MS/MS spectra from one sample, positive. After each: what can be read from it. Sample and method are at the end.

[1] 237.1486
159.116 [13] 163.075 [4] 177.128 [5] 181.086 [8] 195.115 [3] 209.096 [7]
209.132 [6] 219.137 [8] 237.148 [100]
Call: Ion C14H21O3+, likely [M+H]+ of C14H20O3; structure open. Estimated probability 0.90. Eluted at 5.4 min.
Peaks:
- 237.148 = C14H21O3+ (precursor)
- 219.137 = C14H19O2+ loss of H2O
- 181.086 = C10H13O3+ loss of C4H8
- 163.075 = C10H11O2+ loss of C4H10O
- 159.116 = C12H15+ loss of C2H6O3

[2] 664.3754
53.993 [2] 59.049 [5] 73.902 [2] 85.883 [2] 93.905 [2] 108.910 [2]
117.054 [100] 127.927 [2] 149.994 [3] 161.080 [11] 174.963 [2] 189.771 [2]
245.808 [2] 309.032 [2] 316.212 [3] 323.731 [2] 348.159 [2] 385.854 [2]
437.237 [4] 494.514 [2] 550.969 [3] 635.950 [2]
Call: Ion C28H58NO16+, likely [M+NH4]+ of C28H54O16; structure open. Class: Carboxylic acids and derivatives. This scan alone may not settle the call. Estimated probability 0.93. Eluted at 5.5 min.
Peaks:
- 161.080 = C7H13O4+
- 117.054 = C5H9O3+
- 59.049 = C3H7O+
Structure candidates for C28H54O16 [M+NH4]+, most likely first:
- 42% COC(=O)COCCOCCOCCOCCOCCOCCOCCOCCOCCOCCOCCOCC(=O)OC
- 18% O=C(O)CCOCCOCCOCCOCCOCCOCCOCCOCCOCCOCCOCCOCCC(=O)O
- 40% none of these

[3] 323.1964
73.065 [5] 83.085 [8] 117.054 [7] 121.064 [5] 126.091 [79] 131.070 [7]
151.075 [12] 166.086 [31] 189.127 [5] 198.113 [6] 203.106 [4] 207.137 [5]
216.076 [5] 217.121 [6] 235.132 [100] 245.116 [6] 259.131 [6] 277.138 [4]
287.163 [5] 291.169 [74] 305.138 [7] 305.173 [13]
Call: Tentative composition C17H27N2O4+. Estimated probability 0.59. Eluted at 5.5 min.
Peaks:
- 291.169 = C16H23N2O3+ loss of CH4O
- 259.131 = C16H19O3+ loss of CH8N2O
- 245.116 = C15H17O3+ loss of C2H10N2O
- 235.132 = C14H19O3+ loss of C3H8N2O
- 217.121 = C14H17O2+ loss of C3H10N2O2
- 207.137 = C13H19O2+ loss of C4H8N2O2
- 203.106 = C13H15O2+ loss of C4H12N2O2
- 198.113 = C10H16NO3+ loss of C7H11NO
- 189.127 = C13H17O+ loss of C4H10N2O3
- 166.086 = C9H12NO2+ loss of C8H15NO2
- 151.075 = C9H11O2+ loss of C8H16N2O2
- 131.070 = C6H11O3+ loss of C11H16N2O
- 126.091 = C7H12NO+ loss of C10H15NO3
- 121.064 = C8H9O+
- 117.054 = C5H9O3+
- 83.085 = C6H11+
- 73.065 = C4H9O+

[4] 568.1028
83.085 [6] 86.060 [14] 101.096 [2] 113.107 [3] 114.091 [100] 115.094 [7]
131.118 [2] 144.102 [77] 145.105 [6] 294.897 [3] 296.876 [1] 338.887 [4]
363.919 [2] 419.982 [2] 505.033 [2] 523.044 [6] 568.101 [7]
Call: Small ions: 144.102 C7H14NO2+, 114.091 C6H12NO+, 86.060 C4H8NO+, 83.085 C6H11+. Eluted at 5.5 min.

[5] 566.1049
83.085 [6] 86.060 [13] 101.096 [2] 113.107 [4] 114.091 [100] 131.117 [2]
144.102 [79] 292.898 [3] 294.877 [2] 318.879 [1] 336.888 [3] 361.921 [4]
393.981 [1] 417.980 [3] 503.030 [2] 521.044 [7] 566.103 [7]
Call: Small ions: 144.102 C7H14NO2+, 114.091 C6H12NO+, 86.060 C4H8NO+, 83.085 C6H11+. Eluted at 5.5 min.

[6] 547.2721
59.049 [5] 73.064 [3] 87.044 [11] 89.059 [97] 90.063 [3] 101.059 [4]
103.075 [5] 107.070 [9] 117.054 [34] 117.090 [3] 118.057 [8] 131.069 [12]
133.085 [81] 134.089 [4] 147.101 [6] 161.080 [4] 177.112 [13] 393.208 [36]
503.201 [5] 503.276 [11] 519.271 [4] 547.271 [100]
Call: Tentative composition C24H44NaO12+. This scan alone may not settle the call. Estimated probability 0.74. Eluted at 5.6 min.
Peaks:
- 547.271 = C24H44NaO12+ (precursor)
- 393.208 = C16H34NaO9+ loss of C8H10O3
- 177.112 = C8H17O4+
- 147.101 = C7H15O3+
- 133.085 = C6H13O3+
- 131.069 = C6H11O3+
- 117.054 = C5H9O3+
- 107.070 = C4H11O3+
- 103.075 = C5H11O2+
- 101.059 = C5H9O2+
- 89.059 = C4H9O2+
- 87.044 = C4H7O2+
- 59.049 = C3H7O+

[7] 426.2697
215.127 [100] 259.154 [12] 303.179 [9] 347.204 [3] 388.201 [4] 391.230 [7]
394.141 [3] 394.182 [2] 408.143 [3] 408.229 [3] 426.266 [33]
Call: Ion C19H40NO9+, likely [M+NH4]+ of C19H36O9; structure open. Estimated probability 0.85. Eluted at 5.6 min.
Peaks:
- 426.266 = C19H40NO9+ (precursor)
- 391.230 = C19H35O8+ loss of H2O + NH3
- 215.127 = C11H19O4+
Structure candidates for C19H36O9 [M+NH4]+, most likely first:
- 21% O=C(O)CCCCCCCC(=O)OCCOCCOCCOCCOCCO (in silico)
- 79% none of these

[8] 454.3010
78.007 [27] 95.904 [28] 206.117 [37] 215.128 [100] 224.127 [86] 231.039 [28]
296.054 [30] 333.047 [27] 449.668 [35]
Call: Tentative composition C21H44NO9+. This scan alone may not settle the call. Estimated probability 0.75. Eluted at 5.6 min.
Peaks:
- 224.127 = C12H18NO3+
- 215.128 = C11H19O4+
- 206.117 = C12H16NO2+

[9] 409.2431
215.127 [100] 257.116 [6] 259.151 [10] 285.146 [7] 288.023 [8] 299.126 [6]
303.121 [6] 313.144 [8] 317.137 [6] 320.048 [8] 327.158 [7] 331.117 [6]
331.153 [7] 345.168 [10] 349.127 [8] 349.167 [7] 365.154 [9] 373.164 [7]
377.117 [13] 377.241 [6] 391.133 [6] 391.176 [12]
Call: Tentative composition C19H37O9+. Another ion of the same compound would help confirm this. Estimated probability 0.81. Eluted at 5.6 min.
Peaks:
- 215.127 = C11H19O4+ loss of C8H18O5

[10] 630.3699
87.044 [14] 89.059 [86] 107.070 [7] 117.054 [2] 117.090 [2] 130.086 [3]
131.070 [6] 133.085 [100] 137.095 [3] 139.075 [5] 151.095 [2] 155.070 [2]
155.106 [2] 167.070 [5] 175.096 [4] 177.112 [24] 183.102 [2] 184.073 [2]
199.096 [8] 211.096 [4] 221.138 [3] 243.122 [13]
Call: Tentative composition C28H56NO14+. Estimated probability 0.64. Eluted at 5.8 min.
Peaks:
- 243.122 = C12H19O5+
- 199.096 = C10H15O4+
- 177.112 = C8H17O4+
- 175.096 = C8H15O4+
- 167.070 = C9H11O3+
- 139.075 = C8H11O2+
- 133.085 = C6H13O3+
- 131.070 = C6H11O3+
- 107.070 = C4H11O3+
- 89.059 = C4H9O2+
- 87.044 = C4H7O2+

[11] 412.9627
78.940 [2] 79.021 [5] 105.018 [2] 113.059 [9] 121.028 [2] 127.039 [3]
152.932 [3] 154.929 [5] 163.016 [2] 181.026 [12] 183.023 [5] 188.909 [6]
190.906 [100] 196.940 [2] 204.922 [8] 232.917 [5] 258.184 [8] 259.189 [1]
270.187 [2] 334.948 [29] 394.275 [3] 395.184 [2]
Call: Reads as inorganic or metal-containing ion. Estimated probability 0.80. Eluted at 5.8 min.

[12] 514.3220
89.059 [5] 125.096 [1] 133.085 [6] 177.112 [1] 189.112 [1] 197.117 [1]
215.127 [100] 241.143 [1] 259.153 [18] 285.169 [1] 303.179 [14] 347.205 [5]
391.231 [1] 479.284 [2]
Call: Ion C23H48NO11+, likely [M+NH4]+ of C23H44O11; structure open. Estimated probability 0.88. Eluted at 5.8 min.
Peaks:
- 259.153 = C13H23O5+
- 215.127 = C11H19O4+
- 133.085 = C6H13O3+
- 89.059 = C4H9O2+
Structure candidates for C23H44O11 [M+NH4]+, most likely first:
- 15% O=C(O)CCCCCCCC(=O)OCCOCCOCCOCCOCCOCCOCCO (in silico)
- 7% O=C(CCCCCCCC(=O)OCCOCCOCCOCCO)OCCOCCOCCO (in silico)
- 78% none of these

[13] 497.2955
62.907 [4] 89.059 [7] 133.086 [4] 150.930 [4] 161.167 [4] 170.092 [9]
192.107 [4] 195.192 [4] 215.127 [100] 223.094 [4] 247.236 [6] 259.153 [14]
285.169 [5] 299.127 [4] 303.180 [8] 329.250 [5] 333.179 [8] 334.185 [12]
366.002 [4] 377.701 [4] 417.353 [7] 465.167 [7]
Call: Ion C23H45O11+, likely [M+H]+ of C23H44O11; structure open. This scan alone may not settle the call. Estimated probability 0.80. Eluted at 5.8 min.
Peaks:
- 303.180 = C15H27O6+ loss of C8H18O5
- 259.153 = C13H23O5+
- 215.127 = C11H19O4+
- 133.086 = C6H13O3+
- 89.059 = C4H9O2+
Structure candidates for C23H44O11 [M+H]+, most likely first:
- 6% O=C(CCCCCCCC(=O)OCCOCCOCCOCCO)OCCOCCOCCO (in silico)
- 4% O=C(O)CCCCCCCC(=O)OCCOCCOCCOCCOCCOCCOCCO (in silico)
- 90% none of these

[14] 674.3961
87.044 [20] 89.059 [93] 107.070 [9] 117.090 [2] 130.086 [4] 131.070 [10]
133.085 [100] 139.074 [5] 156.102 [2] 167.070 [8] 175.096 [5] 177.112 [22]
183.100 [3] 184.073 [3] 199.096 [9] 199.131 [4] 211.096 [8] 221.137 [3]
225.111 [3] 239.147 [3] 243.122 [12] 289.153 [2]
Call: Tentative formulas, best first: C30H60NO15+ (95% of fragment height). Top candidate: [M+NH4]+ of C30H56O15. Under C30H60NO15+: fragments: 243.122 C12H19O5+, 211.096 C11H15O4+, 199.131 C11H19O3+, 199.096 C10H15O4+, 177.112 C8H17O4+, 175.096 C8H15O4+, 167.070 C9H11O3+, 139.074 C8H11O2+, 133.085 C6H13O3+, 131.070 C6H11O3+, 107.070 C4H11O3+, 89.059 C4H9O2+, 87.044 C4H7O2+. Eluted at 5.9 min.

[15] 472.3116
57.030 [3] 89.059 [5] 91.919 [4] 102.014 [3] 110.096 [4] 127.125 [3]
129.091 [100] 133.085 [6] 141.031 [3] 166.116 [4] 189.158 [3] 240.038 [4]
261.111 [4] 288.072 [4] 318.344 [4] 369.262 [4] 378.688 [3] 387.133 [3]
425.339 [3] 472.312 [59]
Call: Ion C21H46NO10+, likely [M+NH4]+ of C21H42O10; structure open. This scan alone may not settle the call. Estimated probability 0.92. Eluted at 6.1 min.
Peaks:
- 472.312 = C21H46NO10+ (precursor)
- 133.085 = C6H13O3+
- 129.091 = C7H13O2+
- 89.059 = C4H9O2+

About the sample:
Source given for the study: environmental samples
Mass spectrometer: LTQ Orbitrap Elite
Study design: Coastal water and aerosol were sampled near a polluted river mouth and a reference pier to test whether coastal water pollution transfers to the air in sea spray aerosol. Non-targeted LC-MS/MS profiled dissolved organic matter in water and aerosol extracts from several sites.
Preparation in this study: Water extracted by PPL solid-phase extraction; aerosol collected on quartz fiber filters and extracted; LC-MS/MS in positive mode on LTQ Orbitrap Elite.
Run details: setting: pier ocean water; material: seawater or river water; site: Imperial Beach; extract: PPL solid-phase extraction; method: LC-MS/MS positive mode, LTQ Orbitrap Elite; latitude and longitude as deposited: 32.58 N, 117.14 W
Title: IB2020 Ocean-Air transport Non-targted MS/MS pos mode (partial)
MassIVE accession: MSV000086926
